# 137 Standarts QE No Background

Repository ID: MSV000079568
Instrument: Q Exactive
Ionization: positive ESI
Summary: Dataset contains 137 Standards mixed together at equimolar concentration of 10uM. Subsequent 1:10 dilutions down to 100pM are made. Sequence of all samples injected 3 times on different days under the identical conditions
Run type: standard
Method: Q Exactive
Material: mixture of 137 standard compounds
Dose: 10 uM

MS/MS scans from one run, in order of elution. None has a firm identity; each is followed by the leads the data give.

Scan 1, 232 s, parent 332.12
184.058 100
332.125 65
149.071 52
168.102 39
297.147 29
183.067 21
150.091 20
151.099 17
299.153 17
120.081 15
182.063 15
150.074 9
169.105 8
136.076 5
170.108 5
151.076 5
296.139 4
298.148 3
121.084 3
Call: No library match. Formula: undetermined. Low-mass fragments fit 136.076 C8H10NO+, 120.081 C8H10N+. Often a marker: 120.081 (phenylalanine immonium); isomers are possible.

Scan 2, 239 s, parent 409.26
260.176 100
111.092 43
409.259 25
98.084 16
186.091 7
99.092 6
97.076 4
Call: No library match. Formula: undetermined. Low-mass fragments fit 111.092 C6H11N2+, 99.092 C5H11N2+.

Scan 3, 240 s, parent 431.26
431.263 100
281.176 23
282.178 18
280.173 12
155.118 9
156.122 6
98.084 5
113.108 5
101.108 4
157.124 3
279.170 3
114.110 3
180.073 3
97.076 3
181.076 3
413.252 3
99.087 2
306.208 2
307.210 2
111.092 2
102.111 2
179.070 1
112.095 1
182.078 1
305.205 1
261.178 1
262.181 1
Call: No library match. Formula: undetermined. Low-mass fragments fit 113.108 C6H13N2+, 111.092 C6H11N2+, 101.108 C5H13N2+, 97.076 C5H9N2+.

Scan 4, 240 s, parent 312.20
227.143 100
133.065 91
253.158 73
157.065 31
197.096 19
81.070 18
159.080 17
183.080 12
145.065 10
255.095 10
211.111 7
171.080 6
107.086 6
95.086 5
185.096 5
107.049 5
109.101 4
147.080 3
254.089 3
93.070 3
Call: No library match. Formula: undetermined. Low-mass fragments fit 107.086 C8H11+, 107.049 C7H7O+, 95.086 C7H11+, 81.070 C6H9+.

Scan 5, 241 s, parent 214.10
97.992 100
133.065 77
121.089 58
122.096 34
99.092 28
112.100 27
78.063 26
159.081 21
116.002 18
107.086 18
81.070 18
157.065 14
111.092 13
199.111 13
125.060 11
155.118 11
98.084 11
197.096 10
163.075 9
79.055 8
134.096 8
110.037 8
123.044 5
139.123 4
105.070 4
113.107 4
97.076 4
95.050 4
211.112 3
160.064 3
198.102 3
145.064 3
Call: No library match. Formula: undetermined. Low-mass fragments fit 134.096 C9H12N+, 122.096 C8H12N+, 111.092 C6H11N2+, 107.086 C8H11+, 99.092 C5H11N2+, 81.070 C6H9+, 79.055 C6H7+.

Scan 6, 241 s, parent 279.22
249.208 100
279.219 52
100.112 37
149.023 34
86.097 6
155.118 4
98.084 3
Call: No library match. Formula: undetermined. Low-mass fragments fit 100.112 C6H14N+, 86.097 C5H12N+.

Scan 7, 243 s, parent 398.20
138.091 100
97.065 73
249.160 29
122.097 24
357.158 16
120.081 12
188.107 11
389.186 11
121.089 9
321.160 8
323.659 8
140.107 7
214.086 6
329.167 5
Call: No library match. Formula: undetermined. Low-mass fragments fit 122.097 C8H12N+, 120.081 C8H10N+, 97.065 C6H9O+.

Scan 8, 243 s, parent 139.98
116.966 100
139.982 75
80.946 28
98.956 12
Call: Reads as inorganic or metal-containing ion.

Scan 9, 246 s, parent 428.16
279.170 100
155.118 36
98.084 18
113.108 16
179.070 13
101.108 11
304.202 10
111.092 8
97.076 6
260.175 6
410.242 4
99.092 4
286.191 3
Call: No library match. Formula: undetermined. Low-mass fragments fit 113.108 C6H13N2+, 111.092 C6H11N2+, 101.108 C5H13N2+, 97.076 C5H9N2+.

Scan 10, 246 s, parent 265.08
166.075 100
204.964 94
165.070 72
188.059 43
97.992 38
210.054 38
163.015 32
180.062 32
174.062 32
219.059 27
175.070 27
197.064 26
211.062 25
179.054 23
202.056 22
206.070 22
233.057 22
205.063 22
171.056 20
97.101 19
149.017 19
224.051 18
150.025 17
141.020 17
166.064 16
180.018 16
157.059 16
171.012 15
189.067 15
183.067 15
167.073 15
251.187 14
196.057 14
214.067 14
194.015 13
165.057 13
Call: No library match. Formula: undetermined.

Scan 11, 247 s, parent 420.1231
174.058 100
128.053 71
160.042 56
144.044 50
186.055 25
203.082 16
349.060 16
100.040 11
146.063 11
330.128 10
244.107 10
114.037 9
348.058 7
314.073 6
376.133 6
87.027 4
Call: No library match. Formula: undetermined. Low-mass fragments fit 100.040 C4H6NO2+.

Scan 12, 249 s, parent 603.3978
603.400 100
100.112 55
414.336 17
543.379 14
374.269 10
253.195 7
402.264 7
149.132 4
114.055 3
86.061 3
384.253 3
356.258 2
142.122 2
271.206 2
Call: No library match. Formula: undetermined. Low-mass fragments fit 149.132 C11H17+, 114.055 C5H8NO2+, 100.112 C6H14N+, 86.061 C4H8NO+.

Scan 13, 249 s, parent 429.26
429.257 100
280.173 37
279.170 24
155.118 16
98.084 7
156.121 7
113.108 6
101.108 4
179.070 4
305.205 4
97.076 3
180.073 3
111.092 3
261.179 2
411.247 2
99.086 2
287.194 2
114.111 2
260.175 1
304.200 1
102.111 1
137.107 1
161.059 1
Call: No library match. Formula: undetermined. Low-mass fragments fit 113.108 C6H13N2+, 111.092 C6H11N2+, 101.108 C5H13N2+, 97.076 C5H9N2+.

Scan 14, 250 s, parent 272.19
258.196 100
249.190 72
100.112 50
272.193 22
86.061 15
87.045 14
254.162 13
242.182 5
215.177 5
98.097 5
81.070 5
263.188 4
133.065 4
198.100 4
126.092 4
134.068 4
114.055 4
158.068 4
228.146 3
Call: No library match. Formula: undetermined. Low-mass fragments fit 100.112 C6H14N+.

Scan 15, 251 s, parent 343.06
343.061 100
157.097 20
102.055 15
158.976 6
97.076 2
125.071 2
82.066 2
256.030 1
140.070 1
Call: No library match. Formula: undetermined. Low-mass fragments fit 102.055 C4H8NO2+, 97.076 C5H9N2+, 82.066 C5H8N+.
